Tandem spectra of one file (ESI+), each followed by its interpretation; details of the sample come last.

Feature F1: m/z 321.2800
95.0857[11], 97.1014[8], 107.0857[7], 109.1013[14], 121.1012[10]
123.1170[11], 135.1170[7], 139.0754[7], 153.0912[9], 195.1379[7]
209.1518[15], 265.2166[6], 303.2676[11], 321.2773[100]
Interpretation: Tentative composition C21H37O2+. Estimated probability 0.74. It comes off at 1341 s.
Peaks:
95.0857 C7H11+
97.1014 C7H13+
107.0857 C8H11+
109.1013 C8H13+
121.1012 C9H13+
123.1170 C9H15+
135.1170 C10H15+
139.0754 C8H11O2+
153.0912 C9H13O2+
195.1379 C12H19O2+
265.2166 C17H29O2+ loss of C4H8
303.2676 C21H35O+ loss of H2O
321.2773 precursor

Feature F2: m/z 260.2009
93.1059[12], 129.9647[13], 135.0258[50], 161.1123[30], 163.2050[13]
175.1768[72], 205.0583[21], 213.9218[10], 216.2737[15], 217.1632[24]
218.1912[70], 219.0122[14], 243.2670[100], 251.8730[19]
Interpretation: Neutral losses: C2H2O to 218.1912. No confident formula. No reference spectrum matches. It comes off at 1346 s.

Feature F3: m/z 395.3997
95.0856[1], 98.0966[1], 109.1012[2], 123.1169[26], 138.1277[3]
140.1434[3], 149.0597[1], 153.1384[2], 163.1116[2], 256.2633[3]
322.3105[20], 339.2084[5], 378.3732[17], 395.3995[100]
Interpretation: Tentatively N-(2,2,6,6-tetramethylpiperidin-4-yl)hexadecanamide, CCCCCCCCCCCCCCCC(=O)NC1CC(C)(C)NC(C)(C)C1 or a related isomer (C25H50N2O, [M+H]+). Likely class: Fatty Acyls. Estimated probability 0.65. It comes off at 1348 s.
Peaks:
95.0856 C7H11+
98.0966 C6H12N+
109.1012 C8H13+
123.1169 C9H15+
138.1277 C9H16N+
140.1434 C9H18N+
153.1384 C9H17N2+
163.1116 C11H15O+
256.2633 C16H34NO+
322.3105 C21H40NO+ loss of C4H11N
378.3732 C25H48NO+ loss of NH3
395.3995 precursor
Candidates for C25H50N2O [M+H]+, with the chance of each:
N-(2,2,6,6-tetramethylpiperidin-4-yl)hexadecanamide, CCCCCCCCCCCCCCCC(=O)NC1CC(C)(C)NC(C)(C)C1: 65%
something else: 35%

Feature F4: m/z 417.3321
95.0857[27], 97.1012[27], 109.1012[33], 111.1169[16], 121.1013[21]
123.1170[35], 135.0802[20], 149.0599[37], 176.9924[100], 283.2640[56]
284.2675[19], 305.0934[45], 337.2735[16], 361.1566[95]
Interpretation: Low-mass fragments fit 123.1170 C9H15+, 121.1013 C9H13+, 111.1169 C8H15+, 109.1012 C8H13+, 97.1012 C7H13+, 95.0857 C7H11+. No confident formula. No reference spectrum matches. It comes off at 1350 s.

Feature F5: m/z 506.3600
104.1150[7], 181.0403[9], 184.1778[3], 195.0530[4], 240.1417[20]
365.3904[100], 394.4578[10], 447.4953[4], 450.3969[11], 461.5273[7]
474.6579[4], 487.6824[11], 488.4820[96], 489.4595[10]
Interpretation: Ion formula C26H53NO6P+; adduct and structure open. This scan alone may not settle the call. It comes off at 1353 s.

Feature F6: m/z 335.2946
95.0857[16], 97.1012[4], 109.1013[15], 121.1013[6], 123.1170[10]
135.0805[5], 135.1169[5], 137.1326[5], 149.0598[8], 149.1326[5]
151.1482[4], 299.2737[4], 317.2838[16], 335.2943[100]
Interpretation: C22H39O2+; most likely C22H38O2 as [M+H]+. No structure assigned. Likely class: Fatty Acyls. Estimated probability 0.82. It comes off at 1357 s.
Peaks:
95.0857 C7H11+
97.1012 C7H13+
109.1013 C8H13+
121.1013 C9H13+
123.1170 C9H15+
135.0805 C9H11O+
135.1169 C10H15+
137.1326 C10H17+
149.1326 C11H17+
151.1482 C11H19+
299.2737 C22H35+ loss of 2 H2O
317.2838 C22H37O+ loss of H2O
335.2943 precursor

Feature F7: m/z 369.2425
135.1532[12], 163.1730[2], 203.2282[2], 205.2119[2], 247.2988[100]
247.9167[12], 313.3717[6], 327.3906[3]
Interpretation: Ion formula C24H33O3+; adduct and structure open. This scan alone may not settle the call. Much of the strong signal is not assigned to this ion. It comes off at 1362 s.

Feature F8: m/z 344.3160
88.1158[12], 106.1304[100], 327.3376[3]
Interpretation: Ion formula C20H42NO3+; adduct and structure open. Much of the strong signal is not assigned to this ion. It comes off at 1370 s.

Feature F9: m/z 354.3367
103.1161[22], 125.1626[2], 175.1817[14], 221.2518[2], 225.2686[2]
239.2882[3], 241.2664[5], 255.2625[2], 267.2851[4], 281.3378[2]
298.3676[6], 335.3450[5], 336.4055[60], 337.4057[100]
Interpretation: Ion formula C22H44NO2+; adduct and structure open. This scan alone may not settle the call. Much of the strong signal is not assigned to this ion. It comes off at 1379 s.

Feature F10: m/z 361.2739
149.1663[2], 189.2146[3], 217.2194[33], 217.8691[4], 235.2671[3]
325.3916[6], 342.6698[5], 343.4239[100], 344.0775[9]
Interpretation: Ion formula C23H37O3+; adduct and structure open. This scan alone may not settle the call. Much of the strong signal is not assigned to this ion. It comes off at 1382 s.

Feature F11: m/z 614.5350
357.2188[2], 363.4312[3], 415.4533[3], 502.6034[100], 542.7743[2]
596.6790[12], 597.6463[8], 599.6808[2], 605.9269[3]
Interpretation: Reads as inorganic or metal-containing ion. This scan alone may not settle the call. Estimated probability 0.77. It comes off at 1388 s.

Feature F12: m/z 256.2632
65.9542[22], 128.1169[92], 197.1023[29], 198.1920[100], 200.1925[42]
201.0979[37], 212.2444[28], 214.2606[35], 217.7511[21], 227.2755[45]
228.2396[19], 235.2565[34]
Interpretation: Tentative composition C16H34NO+. Much of the strong signal is not assigned to this ion. It comes off at 1391 s.

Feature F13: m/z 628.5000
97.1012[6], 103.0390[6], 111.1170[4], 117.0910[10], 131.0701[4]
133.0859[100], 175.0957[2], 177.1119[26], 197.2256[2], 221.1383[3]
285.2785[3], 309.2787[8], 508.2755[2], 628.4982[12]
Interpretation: Tentatively CCCCCCCCCCCCCCOCCOCCOCCOCCOCCOCCOCCOCCOCCO or a related isomer (C32H66O10, [M+NH4]+). Likely class: Organooxygen compounds. Estimated probability 0.50. It comes off at 1395 s.
Peaks:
97.1012 C7H13+
103.0390 C4H7O3+
117.0910 C6H13O2+
133.0859 C6H13O3+
177.1119 C8H17O4+
309.2787 C20H37O2+
628.4982 precursor
Candidates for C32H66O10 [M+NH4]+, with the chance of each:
CCCCCCCCCCCCCCOCCOCCOCCOCCOCCOCCOCCOCCOCCO: 50%
something else: 50%

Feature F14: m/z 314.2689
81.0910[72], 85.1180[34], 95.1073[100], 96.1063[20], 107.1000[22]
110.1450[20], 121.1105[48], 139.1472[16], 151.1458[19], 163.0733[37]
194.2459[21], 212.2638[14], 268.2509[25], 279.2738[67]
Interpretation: Tentative composition C18H36NO3+. Much of the strong signal is not assigned to this ion. It comes off at 1400 s.

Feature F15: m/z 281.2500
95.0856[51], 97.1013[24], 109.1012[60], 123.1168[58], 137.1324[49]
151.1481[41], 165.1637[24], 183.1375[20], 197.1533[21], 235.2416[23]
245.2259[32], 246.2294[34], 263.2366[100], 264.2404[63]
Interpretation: No confident formula. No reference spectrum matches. It comes off at 1400 s.

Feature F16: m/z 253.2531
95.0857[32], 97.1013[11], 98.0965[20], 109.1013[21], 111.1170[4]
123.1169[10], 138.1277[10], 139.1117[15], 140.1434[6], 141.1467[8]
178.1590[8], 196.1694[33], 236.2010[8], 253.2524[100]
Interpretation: Tentative composition C17H33O+. Estimated probability 0.65. It comes off at 1405 s.
Peaks:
95.0857 C7H11+
97.1013 C7H13+
109.1013 C8H13+
111.1170 C8H15+
123.1169 C9H15+
139.1117 C9H15O+
253.2524 precursor

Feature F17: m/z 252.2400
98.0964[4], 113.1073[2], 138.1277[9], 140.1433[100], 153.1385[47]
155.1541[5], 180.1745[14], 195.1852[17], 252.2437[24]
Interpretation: C15H30N3+; most likely C15H29N3 as [M+H]+. No structure assigned. Estimated probability 0.76. It comes off at 1405 s.
Peaks:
98.0964 C6H12N+
138.1277 C9H16N+
140.1433 C9H18N+
153.1385 C9H17N2+ loss of C6H13N
155.1541 C9H19N2+ loss of C6H11N
180.1745 C12H22N+ loss of C3H8N2
195.1852 C12H23N2+ loss of C3H7N
252.2437 precursor

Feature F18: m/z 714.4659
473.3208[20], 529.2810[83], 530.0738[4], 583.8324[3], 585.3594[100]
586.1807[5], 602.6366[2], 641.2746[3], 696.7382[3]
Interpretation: Likely Antioxidant 697, CC(C)(C)c1cc(CCC(=O)OCCNC(=O)C(=O)NCCOC(=O)CCc2cc(C(C)(C)C)c(O)c(C(C)(C)C)c2)cc(C(C)(C)C)c1O (C40H60N2O8, [M+NH4]+). Likely class: Carboxylic acids and derivatives. This scan alone may not settle the call. Estimated probability 0.78. It comes off at 1416 s.
Peaks:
473.3208 C24H45N2O7+
529.2810 C30H41O8+
585.3594 C38H49O5+
Candidates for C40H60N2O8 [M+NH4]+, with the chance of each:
Antioxidant 697, CC(C)(C)c1cc(CCC(=O)OCCNC(=O)C(=O)NCCOC(=O)CCc2cc(C(C)(C)C)c(O)c(C(C)(C)C)c2)cc(C(C)(C)C)c1O: 78%
something else: 22%

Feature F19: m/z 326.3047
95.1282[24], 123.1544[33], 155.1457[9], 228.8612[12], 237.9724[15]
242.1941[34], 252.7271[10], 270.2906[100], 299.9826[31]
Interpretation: Ion formula C20H40NO2+; adduct and structure open. Much of the strong signal is not assigned to this ion. It comes off at 1428 s.

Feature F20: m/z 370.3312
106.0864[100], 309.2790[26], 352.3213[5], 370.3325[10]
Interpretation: Likely the lipid FA 18:1 amide of diethanolamine (C22H43NO3, [M+H]+). Estimated probability 0.73. It comes off at 1437 s.
Peaks:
106.0864 C4H12NO2+
309.2790 C20H37O2+ loss of C2H7NO
352.3213 C22H42NO2+ loss of H2O
370.3325 precursor

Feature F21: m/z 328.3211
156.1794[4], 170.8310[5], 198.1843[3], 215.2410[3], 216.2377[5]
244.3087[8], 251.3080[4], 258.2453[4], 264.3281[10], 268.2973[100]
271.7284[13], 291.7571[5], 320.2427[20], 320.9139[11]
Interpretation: Tentative composition C20H42NO2+. It comes off at 1468 s.

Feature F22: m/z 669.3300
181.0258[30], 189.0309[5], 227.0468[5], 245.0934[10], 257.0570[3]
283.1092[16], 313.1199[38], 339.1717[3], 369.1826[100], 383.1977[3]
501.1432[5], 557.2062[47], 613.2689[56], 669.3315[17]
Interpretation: Neutral losses: C4H8 to 613.2689. Ranked ion formulas (unconfirmed): C41H46N2NaO5+ (100% of fragment height). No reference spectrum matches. It comes off at 1482 s.

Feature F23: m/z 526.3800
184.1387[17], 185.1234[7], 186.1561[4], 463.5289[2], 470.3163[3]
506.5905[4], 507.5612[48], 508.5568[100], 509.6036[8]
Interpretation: Tentative composition C26H55NO7P+. The selected precursor is its M+2 isotope peak. It comes off at 1484 s.

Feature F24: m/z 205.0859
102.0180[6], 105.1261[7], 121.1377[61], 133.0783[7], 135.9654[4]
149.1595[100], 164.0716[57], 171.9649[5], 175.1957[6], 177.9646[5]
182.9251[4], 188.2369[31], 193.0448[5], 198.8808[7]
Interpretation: Ion formula C12H13O3+; adduct and structure open. This scan alone may not settle the call. Much of the strong signal is not assigned to this ion. It comes off at 1488 s.

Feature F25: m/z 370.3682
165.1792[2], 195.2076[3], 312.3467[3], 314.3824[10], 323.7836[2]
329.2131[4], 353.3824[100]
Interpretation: Tentative composition C23H48NO2+. This scan alone may not settle the call. Much of the strong signal is not assigned to this ion. It comes off at 1501 s.

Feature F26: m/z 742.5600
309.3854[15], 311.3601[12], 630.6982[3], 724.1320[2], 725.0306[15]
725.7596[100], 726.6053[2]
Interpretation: Tentative composition C38H78NO12+. The selected precursor is its M+2 isotope peak. It comes off at 1508 s.

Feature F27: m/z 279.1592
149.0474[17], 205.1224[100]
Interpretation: Tentative composition C16H23O4+. Estimated probability 0.86. It comes off at 1511 s.
Peaks:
205.1224 C13H17O2+ loss of C3H6O2

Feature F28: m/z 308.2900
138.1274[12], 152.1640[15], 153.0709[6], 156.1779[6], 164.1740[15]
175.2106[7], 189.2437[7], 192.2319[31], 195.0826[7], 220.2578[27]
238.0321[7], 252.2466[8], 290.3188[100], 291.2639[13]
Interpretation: Neutral losses: NH3 to 291.2639. No confident formula. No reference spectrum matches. It comes off at 1522 s.

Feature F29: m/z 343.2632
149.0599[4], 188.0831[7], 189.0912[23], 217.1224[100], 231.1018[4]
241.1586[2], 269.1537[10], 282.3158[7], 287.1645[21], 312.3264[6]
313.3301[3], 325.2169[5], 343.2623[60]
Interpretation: Ranked ion formulas (unconfirmed): C23H35O2+ (54% of fragment height). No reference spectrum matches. It comes off at 1528 s.

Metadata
Species: Homo sapiens
Instrument: LTQ Orbitrap Velos
Sample metadata: method: lipidomics LC-MS/MS positive mode, HSS T3 column, LTQ Orbitrap Velos; time: 12 h; material: primary human airway epithelial cells; treatment: icMERS-CoV infection
Title: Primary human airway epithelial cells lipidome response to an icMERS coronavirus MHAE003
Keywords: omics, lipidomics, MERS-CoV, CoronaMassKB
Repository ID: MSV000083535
